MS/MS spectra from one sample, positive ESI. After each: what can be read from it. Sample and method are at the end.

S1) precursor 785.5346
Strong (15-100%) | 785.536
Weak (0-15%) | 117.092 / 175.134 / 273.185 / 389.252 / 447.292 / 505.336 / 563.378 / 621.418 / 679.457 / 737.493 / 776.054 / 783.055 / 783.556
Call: Low-mass fragments fit 117.092 C6H13O2+. No formula scored well. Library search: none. RT = 519 s

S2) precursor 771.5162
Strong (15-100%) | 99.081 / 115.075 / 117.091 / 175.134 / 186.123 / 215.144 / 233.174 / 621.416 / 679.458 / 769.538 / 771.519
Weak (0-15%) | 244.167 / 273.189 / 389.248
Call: Low-mass fragments fit 99.081 C6H11O+. No formula scored well. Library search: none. RT = 519 s

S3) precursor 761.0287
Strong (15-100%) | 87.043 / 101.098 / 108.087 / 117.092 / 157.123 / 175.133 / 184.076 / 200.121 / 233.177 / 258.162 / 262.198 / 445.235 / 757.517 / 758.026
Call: Low-mass fragments fit 157.123 C9H17O2+, 117.092 C6H13O2+. No formula scored well. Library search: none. RT = 520 s

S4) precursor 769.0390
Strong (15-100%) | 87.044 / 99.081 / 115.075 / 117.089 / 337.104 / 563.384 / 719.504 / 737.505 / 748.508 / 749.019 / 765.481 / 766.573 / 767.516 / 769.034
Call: Low-mass fragments fit 99.081 C6H11O+, 87.044 C4H7O2+. No formula scored well. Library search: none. RT = 521 s

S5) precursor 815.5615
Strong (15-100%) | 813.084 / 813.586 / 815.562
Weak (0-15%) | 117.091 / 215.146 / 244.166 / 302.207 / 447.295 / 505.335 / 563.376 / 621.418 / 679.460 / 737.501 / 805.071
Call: Best ion formula, uncertain: C42H82NNaO10P+. The selected precursor is its M+1 isotope peak. RT = 524 s

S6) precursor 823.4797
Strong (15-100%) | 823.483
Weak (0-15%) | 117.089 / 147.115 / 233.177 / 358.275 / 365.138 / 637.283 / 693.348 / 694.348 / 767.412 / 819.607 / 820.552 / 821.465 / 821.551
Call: Best ion formula, uncertain: C42H72NaO14+. This scan alone may not settle the call. RT = 524 s

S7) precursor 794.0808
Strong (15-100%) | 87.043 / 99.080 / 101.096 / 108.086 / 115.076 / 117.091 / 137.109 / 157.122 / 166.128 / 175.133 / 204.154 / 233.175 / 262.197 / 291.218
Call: Low-mass fragments fit 115.076 C6H11O2+, 101.096 C6H13O+, 87.043 C4H7O2+. No formula scored well. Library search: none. RT = 526 s

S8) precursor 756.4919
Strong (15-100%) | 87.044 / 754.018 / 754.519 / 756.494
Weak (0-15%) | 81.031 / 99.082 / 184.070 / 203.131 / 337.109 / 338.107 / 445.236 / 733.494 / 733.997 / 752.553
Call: Best ion formula, uncertain: C40H70NO12+. This scan alone may not settle the call. RT = 526 s

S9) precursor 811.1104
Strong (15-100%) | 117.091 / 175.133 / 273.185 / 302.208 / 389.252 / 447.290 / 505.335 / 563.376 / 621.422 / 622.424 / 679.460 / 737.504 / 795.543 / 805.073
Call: Low-mass fragments fit 117.091 C6H13O2+. No formula scored well. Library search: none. RT = 526 s

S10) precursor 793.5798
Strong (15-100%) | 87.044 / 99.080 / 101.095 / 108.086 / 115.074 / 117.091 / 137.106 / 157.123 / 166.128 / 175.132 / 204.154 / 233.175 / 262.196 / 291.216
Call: Low-mass fragments fit 157.123 C9H17O2+, 87.044 C4H7O2+. No formula scored well. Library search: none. RT = 526 s

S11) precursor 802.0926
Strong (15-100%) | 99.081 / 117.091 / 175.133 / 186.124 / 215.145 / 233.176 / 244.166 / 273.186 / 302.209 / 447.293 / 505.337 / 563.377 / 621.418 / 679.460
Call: Low-mass fragments fit 117.091 C6H13O2+, 99.081 C6H11O+. No formula scored well. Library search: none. RT = 527 s

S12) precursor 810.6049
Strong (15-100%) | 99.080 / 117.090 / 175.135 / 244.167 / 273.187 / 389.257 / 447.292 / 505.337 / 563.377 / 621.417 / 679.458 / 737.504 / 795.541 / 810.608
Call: No formula scored well. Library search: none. RT = 528 s

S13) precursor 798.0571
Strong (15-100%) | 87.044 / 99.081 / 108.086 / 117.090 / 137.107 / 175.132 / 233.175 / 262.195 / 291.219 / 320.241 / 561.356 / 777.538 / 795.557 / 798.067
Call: Low-mass fragments fit 99.081 C6H11O+, 87.044 C4H7O2+. No formula scored well. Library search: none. RT = 528 s

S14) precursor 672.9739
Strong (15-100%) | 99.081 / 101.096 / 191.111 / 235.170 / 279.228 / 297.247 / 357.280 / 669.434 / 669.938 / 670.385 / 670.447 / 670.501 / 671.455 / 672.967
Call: Low-mass fragments fit 101.096 C6H13O+, 99.081 C6H11O+. No formula scored well. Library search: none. RT = 529 s

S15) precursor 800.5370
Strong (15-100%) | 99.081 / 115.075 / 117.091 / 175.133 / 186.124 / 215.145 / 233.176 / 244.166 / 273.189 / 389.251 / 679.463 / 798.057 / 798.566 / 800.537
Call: Low-mass fragments fit 117.091 C6H13O2+, 99.081 C6H11O+. No formula scored well. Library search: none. RT = 529 s

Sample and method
Organism or sample type: Homo sapiens
MS platform: maXis
Study design: Stool samples from people who do or do not consume fermented foods were analysed by untargeted LC-MS/MS to find metabolites linked to fermented food consumption. Samples come from a 4-week longitudinal cohort.
This injection: material: feces
Dataset: Danone fermentation study
MassIVE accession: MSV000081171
